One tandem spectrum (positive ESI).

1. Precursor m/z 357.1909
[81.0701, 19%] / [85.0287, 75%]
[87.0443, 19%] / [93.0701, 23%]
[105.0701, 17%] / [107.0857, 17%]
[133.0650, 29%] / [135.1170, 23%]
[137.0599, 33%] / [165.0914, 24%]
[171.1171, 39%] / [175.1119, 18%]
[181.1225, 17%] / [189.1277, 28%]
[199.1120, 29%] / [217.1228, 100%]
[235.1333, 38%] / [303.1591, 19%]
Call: Tentative composition C18H29O7+. This ion alone may not settle the call. Confidence 0.80. Retention time: 3.0 min.
Peak formulas, by exact mass: m/z 81.0701 C6H9+; m/z 85.0287 C4H5O2+; m/z 87.0443 C4H7O2+; m/z 93.0701 C7H9+; m/z 105.0701 C8H9+; m/z 107.0857 C8H11+; m/z 133.0650 C9H9O+; m/z 135.1170 C10H15+; m/z 137.0599 C8H9O2+; m/z 165.0914 C10H13O2+ (C8H16O5 lost); m/z 171.1171 C13H15+ (C5H14O7 lost); m/z 175.1119 C12H15O+ (C6H14O6 lost); m/z 181.1225 C11H17O2+ (C7H12O5 lost); m/z 189.1277 C13H17O+ (C5H12O6 lost); m/z 235.1333 C14H19O3+ (C4H10O4 lost); m/z 303.1591 C18H23O4+ (3 H2O lost)

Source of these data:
Source: Homo sapiens
Mass spectrometer: Q Exactive
Study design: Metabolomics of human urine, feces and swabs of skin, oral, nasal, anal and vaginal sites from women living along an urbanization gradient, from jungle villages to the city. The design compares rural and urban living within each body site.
Sample metadata: clinical group: healthy; method: C18 positive ESI, Q Exactive; extract: methanol; material: urine
Project: Amerindians UrbanizationGradient
